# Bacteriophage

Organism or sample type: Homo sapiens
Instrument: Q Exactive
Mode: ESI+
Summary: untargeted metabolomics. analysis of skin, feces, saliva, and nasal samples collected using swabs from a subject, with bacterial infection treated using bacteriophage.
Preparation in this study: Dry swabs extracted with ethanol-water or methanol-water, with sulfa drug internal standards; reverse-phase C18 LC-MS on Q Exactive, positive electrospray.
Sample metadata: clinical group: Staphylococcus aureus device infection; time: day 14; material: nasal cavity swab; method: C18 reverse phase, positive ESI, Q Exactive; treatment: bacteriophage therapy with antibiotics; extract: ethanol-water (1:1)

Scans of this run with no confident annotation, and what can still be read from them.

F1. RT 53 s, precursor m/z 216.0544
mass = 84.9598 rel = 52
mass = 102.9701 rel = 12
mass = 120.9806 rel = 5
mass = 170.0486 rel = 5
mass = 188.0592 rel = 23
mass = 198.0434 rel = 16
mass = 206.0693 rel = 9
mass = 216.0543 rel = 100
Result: Likely calcium adduct ion: CaC7H14NO4+. (p = 0.74)

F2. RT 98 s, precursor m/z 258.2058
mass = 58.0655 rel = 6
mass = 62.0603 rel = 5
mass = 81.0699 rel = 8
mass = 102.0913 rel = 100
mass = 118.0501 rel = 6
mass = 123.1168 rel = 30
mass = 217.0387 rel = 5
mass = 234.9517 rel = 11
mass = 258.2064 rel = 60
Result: C14H28NO3+; most likely C14H27NO3 as [M+H]+. No structure assigned. (p = 0.76).
Possible structures for C14H27NO3 [M+H]+ (probability): 0.06 CCC(=O)OC1CC(C)(C)N(CCO)C(C)(C)C1 (in silico); 0.06 CCOC(=O)C1CC(C)(C)N(CCO)C(C)(C)C1; 0.88 not listed
Annotated peaks: 58.0655 C3H8N+; 62.0603 C2H8NO+; 81.0699 C6H9+; 102.0913 C5H12NO+; 118.0501 C4H8NO3+; 123.1168 C9H15+; 258.2064 C14H28NO3+ precursor

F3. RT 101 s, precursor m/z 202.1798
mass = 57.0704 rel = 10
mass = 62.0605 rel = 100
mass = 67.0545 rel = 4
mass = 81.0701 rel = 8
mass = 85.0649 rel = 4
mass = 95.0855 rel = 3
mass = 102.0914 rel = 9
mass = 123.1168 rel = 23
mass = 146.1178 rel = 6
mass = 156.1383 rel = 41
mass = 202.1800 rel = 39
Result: [M+H]+ of C11H23NO2, probably 4-Hydroxy-1-(2-hydroxyethyl)-2,2,6,6-tetramethylpiperidine, CC1(C)CC(O)CC(C)(C)N1CCO. (p = 0.83).
Possible structures for C11H23NO2 [M+H]+ (probability): 0.83 4-Hydroxy-1-(2-hydroxyethyl)-2,2,6,6-tetramethylpiperidine, CC1(C)CC(O)CC(C)(C)N1CCO; 0.17 not listed
Annotated peaks: 57.0704 C4H9+; 62.0605 C2H8NO+; 81.0701 C6H9+; 102.0914 C5H12NO+; 123.1168 C9H15+; 146.1178 C7H16NO2+; 156.1383 C9H18NO+; 202.1800 C11H24NO2+ precursor

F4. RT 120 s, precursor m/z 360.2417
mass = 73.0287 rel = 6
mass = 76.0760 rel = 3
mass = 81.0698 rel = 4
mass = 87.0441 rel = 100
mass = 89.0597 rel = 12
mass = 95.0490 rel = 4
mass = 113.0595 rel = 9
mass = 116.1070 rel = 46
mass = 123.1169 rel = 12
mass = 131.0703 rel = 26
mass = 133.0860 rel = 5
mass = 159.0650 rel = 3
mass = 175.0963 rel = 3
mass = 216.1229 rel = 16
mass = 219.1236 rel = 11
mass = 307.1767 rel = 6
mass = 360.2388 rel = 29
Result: Low-mass fragments fit 133.0860 C6H13O3+, 131.0703 C6H11O3+, 123.1169 C9H15+, 116.1070 C6H14NO+, 113.0595 C6H9O2+, 89.0597 C4H9O2+, 87.0441 C4H7O2+, 73.0287 C3H5O2+.

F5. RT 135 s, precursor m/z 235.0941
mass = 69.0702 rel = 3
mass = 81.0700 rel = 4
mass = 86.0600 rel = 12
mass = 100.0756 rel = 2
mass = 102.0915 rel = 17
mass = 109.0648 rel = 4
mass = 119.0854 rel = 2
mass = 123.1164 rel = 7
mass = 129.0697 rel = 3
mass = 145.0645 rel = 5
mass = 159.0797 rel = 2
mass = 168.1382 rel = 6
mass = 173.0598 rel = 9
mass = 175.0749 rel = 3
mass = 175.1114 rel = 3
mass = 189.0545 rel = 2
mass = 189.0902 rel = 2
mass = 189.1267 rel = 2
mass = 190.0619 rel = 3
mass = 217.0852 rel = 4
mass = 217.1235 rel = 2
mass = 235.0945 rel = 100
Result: Ion formula probably C11H16NaO4+. This ion alone may not settle the call.

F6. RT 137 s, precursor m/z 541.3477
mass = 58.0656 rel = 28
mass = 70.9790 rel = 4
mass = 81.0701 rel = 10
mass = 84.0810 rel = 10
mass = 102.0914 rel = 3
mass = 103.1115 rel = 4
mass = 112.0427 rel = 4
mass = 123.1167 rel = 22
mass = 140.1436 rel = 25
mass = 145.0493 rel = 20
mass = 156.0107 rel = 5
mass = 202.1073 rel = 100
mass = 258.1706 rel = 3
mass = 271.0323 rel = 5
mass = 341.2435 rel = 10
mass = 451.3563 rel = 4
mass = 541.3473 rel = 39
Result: C28H49N2O8+; most likely C28H48N2O8 as [M+H]+. No structure assigned. (p = 0.89).
Possible structures for C28H48N2O8 [M+H]+ (probability): 0.16 CC1(C)CC(OC(=O)CCC(=O)OCCOC(=O)CCC(=O)OC2CC(C)(C)NC(C)(C)C2)CC(C)(C)N1 (in silico); 0.84 not listed
Annotated peaks: 58.0656 C3H8N+; 81.0701 C6H9+; 84.0810 C5H10N+; 123.1167 C9H15+; 140.1436 C9H18N+; 145.0493 C6H9O4+; 202.1073 C9H16NO4+; 341.2435 C18H33N2O4+; 541.3473 C28H49N2O8+ precursor

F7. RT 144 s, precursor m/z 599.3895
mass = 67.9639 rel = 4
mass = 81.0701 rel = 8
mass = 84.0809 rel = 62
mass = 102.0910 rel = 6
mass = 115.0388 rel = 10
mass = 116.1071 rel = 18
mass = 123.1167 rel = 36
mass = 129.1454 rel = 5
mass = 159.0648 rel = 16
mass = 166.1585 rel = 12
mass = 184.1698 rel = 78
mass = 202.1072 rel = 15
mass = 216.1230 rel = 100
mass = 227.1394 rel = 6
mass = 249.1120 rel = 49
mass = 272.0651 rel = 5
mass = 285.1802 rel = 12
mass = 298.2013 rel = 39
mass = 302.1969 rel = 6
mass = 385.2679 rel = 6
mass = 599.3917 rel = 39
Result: Ion formula probably C31H55N2O9+. (p = 0.59).
Annotated peaks: 81.0701 C6H9+; 84.0809 C5H10N+; 102.0910 C5H12NO+; 115.0388 C5H7O3+; 116.1071 C6H14NO+; 123.1167 C9H15+; 159.0648 C7H11O4+; 166.1585 C11H20N+; 184.1698 C11H22NO+; 202.1072 C9H16NO4+; 216.1230 C10H18NO4+; 227.1394 C11H19N2O3+; 249.1120 C14H17O4+; 285.1802 C14H25N2O4+; 298.2013 C16H28NO4+; 302.1969 C15H28NO5+; 599.3917 C31H55N2O9+ precursor

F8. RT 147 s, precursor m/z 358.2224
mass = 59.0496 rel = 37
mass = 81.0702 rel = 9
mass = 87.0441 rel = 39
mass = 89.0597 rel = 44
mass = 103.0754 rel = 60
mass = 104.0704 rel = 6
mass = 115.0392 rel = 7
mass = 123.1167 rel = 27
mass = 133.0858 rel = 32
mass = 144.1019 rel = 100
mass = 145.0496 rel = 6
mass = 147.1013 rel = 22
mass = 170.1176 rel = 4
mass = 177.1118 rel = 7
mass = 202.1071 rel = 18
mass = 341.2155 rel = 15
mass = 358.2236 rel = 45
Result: Ion formula probably C18H32NO6+. (p = 0.53).
Annotated peaks: 59.0496 C3H7O+; 81.0702 C6H9+; 87.0441 C4H7O2+; 89.0597 C4H9O2+; 103.0754 C5H11O2+; 104.0704 C4H10NO2+; 115.0392 C5H7O3+; 123.1167 C9H15+; 133.0858 C6H13O3+; 144.1019 C7H14NO2+; 145.0496 C6H9O4+; 147.1013 C7H15O3+; 177.1118 C8H17O4+; 202.1071 C9H16NO4+; 358.2236 C18H32NO6+ precursor
